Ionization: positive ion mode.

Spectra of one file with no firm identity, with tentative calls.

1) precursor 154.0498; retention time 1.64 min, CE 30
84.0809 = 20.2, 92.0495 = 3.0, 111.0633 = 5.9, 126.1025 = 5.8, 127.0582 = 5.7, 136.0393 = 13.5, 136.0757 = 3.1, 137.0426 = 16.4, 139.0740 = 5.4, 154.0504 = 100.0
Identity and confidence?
Likely formula C7H7NO3 ([M+H]+, ion C7H8NO3+).

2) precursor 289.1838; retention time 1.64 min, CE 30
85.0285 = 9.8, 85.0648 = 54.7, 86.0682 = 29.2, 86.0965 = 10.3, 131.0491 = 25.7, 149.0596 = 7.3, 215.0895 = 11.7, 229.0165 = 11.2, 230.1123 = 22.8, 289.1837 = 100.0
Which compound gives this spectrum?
Likely formula C14H25NO5 ([M+H]+, ion C14H26NO5+). What was isolated is the M+1 isotope of that ion. Estimated probability 0.78.

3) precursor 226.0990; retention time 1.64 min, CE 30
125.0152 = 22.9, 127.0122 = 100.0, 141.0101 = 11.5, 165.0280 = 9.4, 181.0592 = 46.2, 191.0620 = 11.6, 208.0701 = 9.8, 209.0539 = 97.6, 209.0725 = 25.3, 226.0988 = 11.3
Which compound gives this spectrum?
Best ion formula, uncertain: C12H17ClNO+. The call may need more than this one scan. Much of the strong signal is not assigned to this ion.

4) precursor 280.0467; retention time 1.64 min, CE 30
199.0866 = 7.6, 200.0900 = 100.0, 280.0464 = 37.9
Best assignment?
Best ion formula, uncertain: C12H11N2O4S+. What was isolated is the M+1 isotope of that ion.

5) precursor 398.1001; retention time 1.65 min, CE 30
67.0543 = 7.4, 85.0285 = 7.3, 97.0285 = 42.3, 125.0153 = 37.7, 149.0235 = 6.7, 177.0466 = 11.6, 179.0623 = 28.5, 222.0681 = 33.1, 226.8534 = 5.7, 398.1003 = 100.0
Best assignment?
Best ion formula, uncertain: C18H21ClNO7+. Estimated probability 0.51.
Fragment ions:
  m/z 398.1003 C18H21ClNO7+ (precursor)
  m/z 222.0681 C12H13ClNO+
  m/z 179.0623 C11H12Cl+
  m/z 177.0466 C11H10Cl+
  m/z 149.0235 C8H5O3+
  m/z 125.0153 C7H6Cl+
  m/z 97.0285 C5H5O2+
  m/z 85.0285 C4H5O2+
  m/z 67.0543 C5H7+

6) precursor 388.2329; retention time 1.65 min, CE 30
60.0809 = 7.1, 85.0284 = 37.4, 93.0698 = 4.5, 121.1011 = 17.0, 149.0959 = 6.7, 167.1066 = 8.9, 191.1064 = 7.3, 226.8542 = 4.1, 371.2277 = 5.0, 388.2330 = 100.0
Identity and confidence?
Likely formula C19H33NO7 ([M+H]+, ion C19H34NO7+). Class: Fatty Acyls. Estimated probability 0.96.
Fragment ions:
  m/z 388.2330 C19H34NO7+ (precursor)
  m/z 191.1064 C12H15O2+
  m/z 167.1066 C10H15O2+
  m/z 149.0959 C10H13O+
  m/z 121.1011 C9H13+
  m/z 93.0698 C7H9+
  m/z 85.0284 C4H5O2+
  m/z 60.0809 C3H10N+

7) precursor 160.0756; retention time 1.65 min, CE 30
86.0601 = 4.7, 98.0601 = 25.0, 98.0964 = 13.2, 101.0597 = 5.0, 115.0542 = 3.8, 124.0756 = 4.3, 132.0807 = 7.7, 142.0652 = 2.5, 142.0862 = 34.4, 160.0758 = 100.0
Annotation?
Ion formula C10H10NO+; adduct and structure open. Possibly formed in the source.

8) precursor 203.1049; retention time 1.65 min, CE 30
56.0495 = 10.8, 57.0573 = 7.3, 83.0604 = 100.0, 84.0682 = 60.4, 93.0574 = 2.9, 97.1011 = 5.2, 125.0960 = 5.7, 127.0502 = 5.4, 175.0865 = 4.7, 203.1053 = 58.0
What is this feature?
By mass alone: 125.0960 C8H13O+, 97.1011 C7H13+, 83.0604 C4H7N2+, 56.0495 C3H6N+. No formula scored well. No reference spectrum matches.
